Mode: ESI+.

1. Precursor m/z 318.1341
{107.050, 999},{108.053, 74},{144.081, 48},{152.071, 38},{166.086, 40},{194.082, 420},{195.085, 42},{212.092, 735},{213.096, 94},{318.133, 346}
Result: Tentative composition C17H20NO5+. tR 4.8 min.
Peak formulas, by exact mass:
  m/z 107.050 C7H7O+
  m/z 144.081 C10H10N+
  m/z 166.086 C9H12NO2+
  m/z 194.082 C10H12NO3+
  m/z 212.092 C10H14NO4+
  m/z 318.133 precursor

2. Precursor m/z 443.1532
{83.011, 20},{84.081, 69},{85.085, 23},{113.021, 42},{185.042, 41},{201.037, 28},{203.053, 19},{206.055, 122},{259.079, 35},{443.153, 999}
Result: Fragments with one fitting formula: 84.081 C5H10N+. Commonly read as 84.081 (lysine or pipecolate immonium), though other structures fit. No confident formula. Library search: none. tR 4.8 min.

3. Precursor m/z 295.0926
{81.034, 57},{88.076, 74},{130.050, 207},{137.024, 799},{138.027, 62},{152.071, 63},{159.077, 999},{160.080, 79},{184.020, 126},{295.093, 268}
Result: C13H15N2O6+; most likely C13H14N2O6 as [M+H]+. No structure assigned. tR 4.8 min.
Peak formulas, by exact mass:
  m/z 81.034 C5H5O+
  m/z 88.076 C4H10NO+
  m/z 130.050 C5H8NO3+
  m/z 137.024 C7H5O3+
  m/z 152.071 C8H10NO2+
  m/z 159.077 C6H11N2O3+
  m/z 295.093 precursor

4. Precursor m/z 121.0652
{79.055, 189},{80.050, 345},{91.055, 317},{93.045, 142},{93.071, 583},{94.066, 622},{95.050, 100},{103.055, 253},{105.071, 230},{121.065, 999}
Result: Composition C8H9O+; not identified further. tR 4.8 min.
Peak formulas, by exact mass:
  m/z 79.055 C6H7+ loss of C2H2O
  m/z 91.055 C7H7+ loss of CH2O
  m/z 93.071 C7H9+ loss of CO
  m/z 95.050 C6H7O+ loss of C2H2
  m/z 103.055 C8H7+ loss of H2O
  m/z 121.065 precursor

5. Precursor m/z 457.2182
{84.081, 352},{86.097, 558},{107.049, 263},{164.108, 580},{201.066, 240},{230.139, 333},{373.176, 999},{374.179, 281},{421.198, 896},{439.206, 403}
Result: C21H33N2O9+; most likely C21H32N2O9 as [M+H]+. No structure assigned. Class: Carboxylic acids and derivatives. tR 4.8 min.
Peak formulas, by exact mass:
  m/z 84.081 C5H10N+
  m/z 86.097 C5H12N+
  m/z 107.049 C7H7O+
  m/z 164.108 C10H14NO+
  m/z 201.066 C11H9N2O2+
  m/z 230.139 C11H20NO4+
  m/z 373.176 C20H25N2O5+ loss of CH8O4
  m/z 421.198 C21H29N2O7+ loss of 2 H2O

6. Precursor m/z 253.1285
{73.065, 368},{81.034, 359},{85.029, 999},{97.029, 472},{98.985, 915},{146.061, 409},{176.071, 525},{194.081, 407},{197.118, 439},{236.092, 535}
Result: Neutral losses: C6H12O6 to 73.065. Fragments with one fitting formula: 73.065 C4H9O+. No confident formula. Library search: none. tR 4.8 min.

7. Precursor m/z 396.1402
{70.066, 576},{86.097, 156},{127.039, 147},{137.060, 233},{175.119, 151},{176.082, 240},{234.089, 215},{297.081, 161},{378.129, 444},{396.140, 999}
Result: Neutral losses: C6H10O5 to 234.089. Fragments with one fitting formula: 127.039 C6H7O3+, 86.097 C5H12N+. Commonly read as 86.097 (leucine or isoleucine immonium), though other structures fit. No confident formula. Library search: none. tR 4.8 min.

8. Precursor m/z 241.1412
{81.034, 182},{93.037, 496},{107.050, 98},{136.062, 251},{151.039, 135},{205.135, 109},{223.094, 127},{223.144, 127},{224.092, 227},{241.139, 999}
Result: Fragments with one fitting formula: 136.062 C5H6N5+. Commonly read as 136.062 (protonated adenine), though other structures fit. No confident formula. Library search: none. tR 4.8 min.

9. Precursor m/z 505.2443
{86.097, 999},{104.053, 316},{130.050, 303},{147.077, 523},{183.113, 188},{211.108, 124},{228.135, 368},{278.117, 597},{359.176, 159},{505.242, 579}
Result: Fragments with one fitting formula: 147.077 C5H11N2O3+, 130.050 C5H8NO3+, 86.097 C5H12N+. Commonly read as 86.097 (leucine or isoleucine immonium), though other structures fit. No confident formula. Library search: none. tR 4.8 min.

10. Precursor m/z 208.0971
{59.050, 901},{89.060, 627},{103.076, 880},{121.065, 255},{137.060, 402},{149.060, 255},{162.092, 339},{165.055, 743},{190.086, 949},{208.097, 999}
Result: C11H14NO3+; most likely C11H13NO3 as [M+H]+. No structure assigned. tR 4.8 min.
Peak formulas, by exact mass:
  m/z 59.050 C3H7O+
  m/z 103.076 C5H11O2+
  m/z 121.065 C8H9O+ loss of C3H5NO2
  m/z 137.060 C8H9O2+ loss of C3H5NO
  m/z 149.060 C9H9O2+ loss of C2H5NO
  m/z 162.092 C10H12NO+ loss of CH2O2
  m/z 165.055 C9H9O3+ loss of C2H5N
  m/z 190.086 C11H12NO2+ loss of H2O
  m/z 208.097 precursor

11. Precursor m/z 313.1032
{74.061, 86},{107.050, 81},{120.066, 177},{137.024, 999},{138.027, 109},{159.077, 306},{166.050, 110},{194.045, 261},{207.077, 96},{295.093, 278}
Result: [M+H]+ of C13H16N2O7; a weak lead is CC(O)C(NC(=O)CNC(=O)c1cccc(O)c1O)C(=O)O or something close to it. Class: Carboxylic acids and derivatives. tR 4.8 min.
Chance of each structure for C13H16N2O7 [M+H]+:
  CC(O)C(NC(=O)CNC(=O)c1cccc(O)c1O)C(=O)O, p=34%
  something else, p=66%
Peak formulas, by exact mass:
  m/z 74.061 C3H8NO+
  m/z 107.050 C7H7O+
  m/z 120.066 C4H10NO3+
  m/z 137.024 C7H5O3+
  m/z 159.077 C6H11N2O3+
  m/z 166.050 C8H8NO3+
  m/z 194.045 C9H8NO4+
  m/z 207.077 C10H11N2O3+
  m/z 295.093 C13H15N2O6+ loss of H2O

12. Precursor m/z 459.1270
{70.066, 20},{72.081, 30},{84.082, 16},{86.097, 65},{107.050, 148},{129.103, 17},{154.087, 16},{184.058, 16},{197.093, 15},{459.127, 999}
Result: Fragments with one fitting formula: 154.087 C8H12NO2+, 129.103 C6H13N2O+, 107.050 C7H7O+, 86.097 C5H12N+, 84.082 C5H10N+, 72.081 C4H10N+, 70.066 C4H8N+. Commonly read as 86.097 (leucine or isoleucine immonium), though other structures fit. No confident formula. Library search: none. tR 4.8 min.

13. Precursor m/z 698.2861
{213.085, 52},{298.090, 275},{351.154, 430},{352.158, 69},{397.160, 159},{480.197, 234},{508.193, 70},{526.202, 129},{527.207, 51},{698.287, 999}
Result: Tentative composition C28H45N5NaO14+. Another ion of the same compound would help confirm this. tR 4.8 min.
Peak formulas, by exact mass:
  m/z 213.085 C7H14N2NaO4+
  m/z 351.154 C15H24N2NaO6+
  m/z 397.160 C16H26N2NaO8+
  m/z 508.193 C21H31N3NaO10+
  m/z 698.287 precursor

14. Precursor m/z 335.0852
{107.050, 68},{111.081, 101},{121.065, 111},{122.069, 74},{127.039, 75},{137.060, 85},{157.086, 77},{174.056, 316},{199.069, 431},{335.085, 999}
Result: [M+Na]+ of C13H16N2O7; a weak lead is CC(O)C(NC(=O)CNC(=O)c1cccc(O)c1O)C(=O)O or something close to it. Class: Carboxylic acids and derivatives. Another ion of the same compound would help confirm this. tR 4.8 min.
Peak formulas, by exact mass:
  m/z 107.050 C7H7O+
  m/z 111.081 C7H11O+
  m/z 121.065 C8H9O+
  m/z 127.039 C6H7O3+
  m/z 137.060 C8H9O2+
  m/z 157.086 C8H13O3+
  m/z 174.056 C10H8NO2+
  m/z 199.069 C6H12N2NaO4+
  m/z 335.085 precursor

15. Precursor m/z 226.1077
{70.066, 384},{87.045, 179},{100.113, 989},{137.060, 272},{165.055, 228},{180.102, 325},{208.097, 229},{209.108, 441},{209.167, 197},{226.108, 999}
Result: C11H16NO4+; most likely C11H15NO4 as [M+H]+. No structure assigned. tR 4.8 min.
Peak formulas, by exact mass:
  m/z 70.066 C4H8N+
  m/z 87.045 C4H7O2+
  m/z 137.060 C8H9O2+ loss of C3H7NO2
  m/z 165.055 C9H9O3+ loss of C2H7NO
  m/z 180.102 C10H14NO2+ loss of CH2O2
  m/z 208.097 C11H14NO3+ loss of H2O
  m/z 226.108 precursor

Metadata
Organism or sample type: Cyrtopodium glutiniferum
Instrument: Q Exactive Plus
Preparation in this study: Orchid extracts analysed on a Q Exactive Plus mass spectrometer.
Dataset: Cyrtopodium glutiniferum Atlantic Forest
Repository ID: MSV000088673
